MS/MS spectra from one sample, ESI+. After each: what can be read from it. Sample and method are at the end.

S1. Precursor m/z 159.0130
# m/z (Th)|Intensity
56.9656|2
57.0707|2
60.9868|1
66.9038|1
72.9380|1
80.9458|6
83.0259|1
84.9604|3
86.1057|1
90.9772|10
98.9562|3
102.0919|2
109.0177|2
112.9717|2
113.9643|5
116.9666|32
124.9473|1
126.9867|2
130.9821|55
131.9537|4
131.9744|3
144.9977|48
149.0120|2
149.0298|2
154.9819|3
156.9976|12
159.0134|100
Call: Reads as inorganic or metal-containing ion.

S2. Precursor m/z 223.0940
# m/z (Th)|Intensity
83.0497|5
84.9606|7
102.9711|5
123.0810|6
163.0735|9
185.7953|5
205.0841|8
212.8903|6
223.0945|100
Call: Mass differences fit H2O to 205.0841, C2H4O2 to 163.0735. Best ion formula, uncertain: C10H16NaO4+.
Candidates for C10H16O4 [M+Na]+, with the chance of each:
0.14 CC(=O)OC1CCC(O)C2CCC1O2
0.03 CC(=O)OC1CC(C)(O)C2C(O)CC12
0.83 none of these

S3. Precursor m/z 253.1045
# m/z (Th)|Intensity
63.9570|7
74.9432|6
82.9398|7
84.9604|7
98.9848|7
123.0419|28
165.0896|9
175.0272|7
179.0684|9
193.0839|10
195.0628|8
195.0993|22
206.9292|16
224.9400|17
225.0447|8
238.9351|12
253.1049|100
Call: Mass differences fit C2H4O2 to 193.0839. Best ion formula, uncertain: C11H18NaO5+. The call may need more than this one scan.

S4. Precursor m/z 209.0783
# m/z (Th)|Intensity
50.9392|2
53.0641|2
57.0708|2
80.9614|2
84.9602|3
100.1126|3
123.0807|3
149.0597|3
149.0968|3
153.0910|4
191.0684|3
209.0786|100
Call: Mass differences fit H2O to 191.0684. Best ion formula, uncertain: C9H14NaO4+. The call may need more than this one scan.

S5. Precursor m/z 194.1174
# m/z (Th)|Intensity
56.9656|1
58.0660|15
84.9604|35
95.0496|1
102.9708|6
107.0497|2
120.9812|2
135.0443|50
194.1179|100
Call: Mass differences fit C3H9N to 135.0443. Assigned ions: 135.0443 C8H7O2+, 58.0660 C3H8N+. [M]+ of C11H16NO2; best candidate, uncertain: (4-carboxyphenyl)methyl-trimethylazanium, C[N+](C)(C)Cc1ccc(C(=O)O)cc1.
Candidates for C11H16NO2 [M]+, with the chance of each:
0.53 (4-carboxyphenyl)methyl-trimethylazanium, C[N+](C)(C)Cc1ccc(C(=O)O)cc1
0.05 (3-carboxyphenyl)methyl-trimethylazanium, C[N+](C)(C)Cc1cccc(C(=O)O)c1
0.42 none of these

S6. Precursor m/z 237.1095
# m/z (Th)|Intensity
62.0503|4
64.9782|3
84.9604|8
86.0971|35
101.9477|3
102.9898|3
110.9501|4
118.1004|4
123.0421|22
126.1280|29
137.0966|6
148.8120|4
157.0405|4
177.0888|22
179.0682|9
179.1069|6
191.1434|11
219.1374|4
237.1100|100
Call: Mass differences fit C2H4O2 to 177.0888. Fragments with one fitting formula: 137.0966 C9H13O+. No confident formula. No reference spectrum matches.

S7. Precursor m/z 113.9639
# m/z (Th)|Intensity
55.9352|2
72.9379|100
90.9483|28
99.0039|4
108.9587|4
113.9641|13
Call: Likely iron adduct ion: FeC2H4NO+.

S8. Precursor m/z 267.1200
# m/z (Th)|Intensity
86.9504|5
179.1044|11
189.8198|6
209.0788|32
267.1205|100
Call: Fragments: 209.0788 C9H14NaO4+, 179.1044 C9H16NaO2+. Best ion formula, uncertain: C12H20NaO5+.

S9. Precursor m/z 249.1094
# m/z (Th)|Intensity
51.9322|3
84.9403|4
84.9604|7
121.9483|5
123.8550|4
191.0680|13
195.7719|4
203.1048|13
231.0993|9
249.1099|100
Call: Mass differences fit H2O to 231.0993, CH2O2 to 203.1048. Best ion formula, uncertain: C12H18NaO4+. Another ion of the same compound would help confirm this.

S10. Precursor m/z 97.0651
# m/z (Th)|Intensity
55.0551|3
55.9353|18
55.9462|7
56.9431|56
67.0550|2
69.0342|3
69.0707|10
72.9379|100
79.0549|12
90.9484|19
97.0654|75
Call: Mass differences fit H2O to 79.0549. Fragments with one fitting formula: 79.0549 C6H7+. No confident formula. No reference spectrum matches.

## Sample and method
Instrument: Q Exactive
Preparation in this study: Commercial chemical standards in 96-well plate, positive-mode ESI, Q Exactive Orbitrap LC-MS/MS.
Method: positive ESI, Q Exactive Orbitrap
Run type: standard
Material: N-ACETYLCYSTEINE
Dataset: MSMS-Chooser - GNPS00005
Keywords: MSMS-Chooser, Chemical Standards, GNPS
